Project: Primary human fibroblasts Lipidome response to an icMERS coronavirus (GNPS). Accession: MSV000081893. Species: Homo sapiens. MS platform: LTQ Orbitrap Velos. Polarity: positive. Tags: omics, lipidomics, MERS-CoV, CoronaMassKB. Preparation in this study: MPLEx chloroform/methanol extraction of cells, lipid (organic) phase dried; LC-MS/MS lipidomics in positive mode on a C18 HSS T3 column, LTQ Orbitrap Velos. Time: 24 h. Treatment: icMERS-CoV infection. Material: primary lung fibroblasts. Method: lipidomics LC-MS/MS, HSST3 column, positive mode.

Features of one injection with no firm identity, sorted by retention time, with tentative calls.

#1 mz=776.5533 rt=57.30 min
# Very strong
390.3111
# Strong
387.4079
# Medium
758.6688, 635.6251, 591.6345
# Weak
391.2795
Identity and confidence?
Ion formula C45H79NO7P+; adduct and structure open. Class: Glycerophospholipids. This scan alone may not settle the call. Confidence 0.97.
Fragment ions: m/z 390.3111 C21H45NO3P+

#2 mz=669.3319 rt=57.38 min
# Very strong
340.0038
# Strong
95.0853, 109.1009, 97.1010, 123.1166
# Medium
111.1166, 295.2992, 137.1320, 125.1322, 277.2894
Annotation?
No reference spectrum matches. No formula scored well. Small ions: 137.1320 C10H17+, 125.1322 C9H17+, 123.1166 C9H15+, 111.1166 C8H15+, 109.1009 C8H13+, 97.1010 C7H13+, 95.0853 C7H11+.

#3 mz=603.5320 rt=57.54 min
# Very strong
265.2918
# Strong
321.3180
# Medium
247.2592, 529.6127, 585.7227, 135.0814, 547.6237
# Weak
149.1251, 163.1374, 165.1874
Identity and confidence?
Best ion formula, uncertain: C39H71O4+.

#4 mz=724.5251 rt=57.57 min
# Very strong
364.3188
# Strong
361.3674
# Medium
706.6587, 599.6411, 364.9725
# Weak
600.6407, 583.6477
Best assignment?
Ion formula C41H75NO7P+; adduct and structure open. This scan alone may not settle the call. Confidence 0.98.
Fragment ions: m/z 364.3188 C23H42NO2+

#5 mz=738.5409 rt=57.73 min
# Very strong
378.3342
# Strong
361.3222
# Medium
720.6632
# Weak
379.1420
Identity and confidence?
Ion formula C42H77NO7P+; adduct and structure open. Class: Glycerophospholipids. This scan alone may not settle the call. Confidence 0.98.
Fragment ions: m/z 378.3342 C24H44NO2+

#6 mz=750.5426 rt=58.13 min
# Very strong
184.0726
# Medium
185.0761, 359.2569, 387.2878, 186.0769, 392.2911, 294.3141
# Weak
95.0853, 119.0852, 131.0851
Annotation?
Best ion formula, uncertain: C43H77NO7P+. Class: Glycerophospholipids. Confidence 0.82.
Fragment ions: m/z 387.2878 C25H39O3+; m/z 359.2569 C23H35O3+; m/z 294.3141 C20H40N+; m/z 184.0726 C5H15NO4P+; m/z 131.0851 C10H11+; m/z 119.0852 C9H11+; m/z 95.0853 C7H11+

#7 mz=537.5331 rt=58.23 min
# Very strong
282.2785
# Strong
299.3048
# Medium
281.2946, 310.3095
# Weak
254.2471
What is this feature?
Ion C34H69N2O2+, likely [M+H]+ of C34H68N2O2; structure open. Confidence 0.99.
Fragment ions: m/z 310.3095 C20H40NO+; m/z 299.3048 C18H39N2O+; m/z 282.2785 C18H36NO+; m/z 281.2946 C18H37N2+; m/z 254.2471 C16H32NO+
Chance of each structure for C34H68N2O2 [M+H]+: N-[2-(hexadecanoylamino)ethyl]hexadecanamide, CCCCCCCCCCCCCCCC(=O)NCCNC(=O)CCCCCCCCCCCCCCC (0.30); CCCCCCCCCCCCCCCCCC(=O)NCCNC(=O)CCCCCCCCCCCCC (in silico) (0.04); not listed (0.66)

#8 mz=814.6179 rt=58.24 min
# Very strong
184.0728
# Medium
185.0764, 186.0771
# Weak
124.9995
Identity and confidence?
Likely the lipid PC 38:3 (C46H86NO8P, [M+H]+). What was isolated is the M+2 isotope of that ion. Confidence 0.86.

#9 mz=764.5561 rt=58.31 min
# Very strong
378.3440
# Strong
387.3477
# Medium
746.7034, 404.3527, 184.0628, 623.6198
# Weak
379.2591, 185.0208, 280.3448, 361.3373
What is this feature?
Ion formula C44H79NO7P+; adduct and structure open. This scan alone may not settle the call.

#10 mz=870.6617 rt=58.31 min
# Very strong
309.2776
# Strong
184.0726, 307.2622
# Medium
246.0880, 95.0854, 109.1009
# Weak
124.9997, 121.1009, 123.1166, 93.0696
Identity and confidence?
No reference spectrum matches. No formula scored well. Small ions: 109.1009 C8H13+, 95.0854 C7H11+.

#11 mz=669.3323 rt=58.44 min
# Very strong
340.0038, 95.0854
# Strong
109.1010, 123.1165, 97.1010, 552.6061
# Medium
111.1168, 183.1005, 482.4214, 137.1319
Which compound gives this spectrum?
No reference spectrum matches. No formula scored well. Small ions: 137.1319 C10H17+, 123.1165 C9H15+, 111.1168 C8H15+, 109.1010 C8H13+, 97.1010 C7H13+, 95.0854 C7H11+.

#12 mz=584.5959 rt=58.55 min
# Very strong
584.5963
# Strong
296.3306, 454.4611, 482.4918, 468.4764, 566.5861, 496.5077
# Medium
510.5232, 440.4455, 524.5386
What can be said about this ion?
Best ion formula, uncertain: C37H78NO3+. Confidence 0.64.
Fragment ions: m/z 584.5963 C37H78NO3+ (precursor); m/z 566.5861 C37H76NO2+ loss of H2O; m/z 524.5386 C34H70NO2+ loss of C3H8O; m/z 510.5232 C33H68NO2+ loss of C4H10O; m/z 496.5077 C32H66NO2+ loss of C5H12O; m/z 482.4918 C31H64NO2+ loss of C6H14O; m/z 468.4764 C30H62NO2+ loss of C7H16O; m/z 454.4611 C29H60NO2+ loss of C8H18O; m/z 440.4455 C28H58NO2+ loss of C9H20O; m/z 296.3306 C20H42N+

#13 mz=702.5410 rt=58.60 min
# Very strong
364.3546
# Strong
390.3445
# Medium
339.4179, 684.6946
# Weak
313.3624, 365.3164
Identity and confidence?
Ion formula C39H77NO7P+; adduct and structure open. This scan alone may not settle the call. Confidence 0.97.
Fragment ions: m/z 364.3546 C24H46NO+

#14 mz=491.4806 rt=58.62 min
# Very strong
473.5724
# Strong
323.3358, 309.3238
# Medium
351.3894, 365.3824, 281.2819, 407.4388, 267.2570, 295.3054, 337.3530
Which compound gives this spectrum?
Best ion formula, uncertain: C33H63O2+. This scan alone may not settle the call. Some main peaks are unassigned, so the spectrum may be mixed.

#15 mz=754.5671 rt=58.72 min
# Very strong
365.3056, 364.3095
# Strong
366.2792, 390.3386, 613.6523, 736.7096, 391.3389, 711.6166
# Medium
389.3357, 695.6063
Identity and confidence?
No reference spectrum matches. Candidate ion formulas, none certain: C41H82NNaO7P+ (score 0.19, explains 65%); C43H81NO7P+ (score 0.08, explains 65%).

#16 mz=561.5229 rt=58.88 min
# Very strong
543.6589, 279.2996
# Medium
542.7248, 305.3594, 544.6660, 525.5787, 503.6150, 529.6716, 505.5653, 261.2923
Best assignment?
Best ion formula, uncertain: C37H69O3+. This scan alone may not settle the call. Some main peaks are unassigned, so the spectrum may be mixed.

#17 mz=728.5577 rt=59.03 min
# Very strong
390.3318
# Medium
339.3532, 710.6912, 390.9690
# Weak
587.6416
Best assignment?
Ion formula C41H79NO7P+; adduct and structure open. This scan alone may not settle the call.

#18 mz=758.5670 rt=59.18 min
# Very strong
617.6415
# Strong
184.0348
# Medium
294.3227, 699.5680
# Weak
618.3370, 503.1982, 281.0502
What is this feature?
Best ion formula, uncertain: C42H81NO8P+. This scan alone may not settle the call. Some main peaks are unassigned, so the spectrum may be mixed.

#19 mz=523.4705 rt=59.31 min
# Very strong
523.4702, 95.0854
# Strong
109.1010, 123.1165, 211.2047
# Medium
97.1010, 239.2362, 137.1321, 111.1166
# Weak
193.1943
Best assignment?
Best ion formula, uncertain: C33H63O4+.
Fragment ions: m/z 523.4702 C33H63O4+ (precursor); m/z 239.2362 C16H31O+; m/z 211.2047 C14H27O+; m/z 193.1943 C14H25+; m/z 137.1321 C10H17+; m/z 123.1165 C9H15+; m/z 111.1166 C8H15+; m/z 109.1010 C8H13+; m/z 97.1010 C7H13+; m/z 95.0854 C7H11+

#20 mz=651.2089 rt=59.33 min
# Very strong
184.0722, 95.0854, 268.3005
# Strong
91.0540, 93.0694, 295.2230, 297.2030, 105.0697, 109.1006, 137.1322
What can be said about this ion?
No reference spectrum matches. No formula scored well. Small ions: 137.1322 C10H17+, 105.0697 C8H9+, 95.0854 C7H11+, 93.0694 C7H9+, 91.0540 C7H7+. Often a marker: 91.0540 (benzyl or tropylium); isomers are possible.

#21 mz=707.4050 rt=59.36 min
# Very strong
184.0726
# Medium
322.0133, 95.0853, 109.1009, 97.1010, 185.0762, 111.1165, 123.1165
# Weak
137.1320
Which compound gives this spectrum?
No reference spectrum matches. No formula scored well. Small ions: 123.1165 C9H15+, 111.1165 C8H15+, 109.1009 C8H13+, 97.1010 C7H13+, 95.0853 C7H11+.

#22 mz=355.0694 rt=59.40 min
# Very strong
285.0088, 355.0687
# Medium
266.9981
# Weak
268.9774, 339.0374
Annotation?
Likely siloxane background ion. Confidence 0.95.

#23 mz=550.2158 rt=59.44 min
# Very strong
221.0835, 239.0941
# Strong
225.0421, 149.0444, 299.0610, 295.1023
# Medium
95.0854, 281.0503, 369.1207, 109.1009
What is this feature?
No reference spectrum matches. No formula scored well. Small ions: 109.1009 C8H13+, 95.0854 C7H11+.

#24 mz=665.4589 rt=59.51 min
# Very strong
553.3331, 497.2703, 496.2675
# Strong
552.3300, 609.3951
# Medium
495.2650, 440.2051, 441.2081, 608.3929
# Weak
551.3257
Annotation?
Best ion formula, uncertain: C42H64O4P+. What was isolated is the M+2 isotope of that ion.

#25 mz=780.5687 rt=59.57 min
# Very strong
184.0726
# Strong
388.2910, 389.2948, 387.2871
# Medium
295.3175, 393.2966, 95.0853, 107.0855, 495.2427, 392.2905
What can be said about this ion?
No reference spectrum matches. No formula scored well. Small ions: 107.0855 C8H11+, 95.0853 C7H11+.

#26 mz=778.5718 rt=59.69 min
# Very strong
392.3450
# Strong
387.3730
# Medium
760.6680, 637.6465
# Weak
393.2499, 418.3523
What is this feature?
Ion formula C45H81NO7P+; adduct and structure open. This scan alone may not settle the call. Confidence 0.98.

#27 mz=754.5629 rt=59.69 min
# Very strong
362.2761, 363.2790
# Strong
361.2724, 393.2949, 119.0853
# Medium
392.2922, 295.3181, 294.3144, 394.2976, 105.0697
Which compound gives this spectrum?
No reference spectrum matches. No formula scored well. Small ions: 119.0853 C9H11+, 105.0697 C8H9+.

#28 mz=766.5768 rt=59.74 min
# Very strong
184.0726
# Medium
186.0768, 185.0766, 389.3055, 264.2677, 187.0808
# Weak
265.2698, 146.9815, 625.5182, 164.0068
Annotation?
Best ion formula, uncertain: C44H81NO7P+. Confidence 0.51.
Fragment ions: m/z 389.3055 C25H41O3+; m/z 264.2677 C18H34N+; m/z 184.0726 C5H15NO4P+

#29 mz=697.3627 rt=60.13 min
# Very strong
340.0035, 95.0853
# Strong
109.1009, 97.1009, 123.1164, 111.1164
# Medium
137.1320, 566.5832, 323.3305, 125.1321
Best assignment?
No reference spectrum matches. No formula scored well. Small ions: 137.1320 C10H17+, 125.1321 C9H17+, 123.1164 C9H15+, 111.1164 C8H15+, 109.1009 C8H13+, 97.1009 C7H13+, 95.0853 C7H11+.

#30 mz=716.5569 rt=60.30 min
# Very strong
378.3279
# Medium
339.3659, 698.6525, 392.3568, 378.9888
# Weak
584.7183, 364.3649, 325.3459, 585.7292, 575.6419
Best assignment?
Ion C40H79NO7P+, likely [M+H]+ of C40H78NO7P; structure open. This scan alone may not settle the call. Confidence 0.93.

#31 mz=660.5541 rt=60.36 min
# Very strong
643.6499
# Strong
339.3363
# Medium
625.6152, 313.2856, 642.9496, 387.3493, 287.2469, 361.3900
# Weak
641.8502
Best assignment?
Ion formula C41H74NO5+; adduct and structure open. This scan alone may not settle the call. Some main peaks are unassigned, so the spectrum may be mixed.

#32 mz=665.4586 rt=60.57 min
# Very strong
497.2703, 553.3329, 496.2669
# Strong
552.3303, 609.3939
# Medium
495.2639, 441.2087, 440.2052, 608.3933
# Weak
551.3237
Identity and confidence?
Best ion formula, uncertain: C42H64O4P+. What was isolated is the M+2 isotope of that ion.

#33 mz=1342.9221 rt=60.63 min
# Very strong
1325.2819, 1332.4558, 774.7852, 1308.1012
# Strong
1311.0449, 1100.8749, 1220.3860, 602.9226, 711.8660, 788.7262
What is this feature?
Best ion formula, uncertain: C84H130NO8P2+. Another ion of the same compound would help confirm this. Some main peaks are unassigned, so the spectrum may be mixed.

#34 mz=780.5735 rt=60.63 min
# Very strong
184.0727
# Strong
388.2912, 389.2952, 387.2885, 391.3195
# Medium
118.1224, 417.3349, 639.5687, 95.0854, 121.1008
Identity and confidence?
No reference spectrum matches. No formula scored well. Small ions: 121.1008 C9H13+, 118.1224 C6H16NO+, 95.0854 C7H11+.
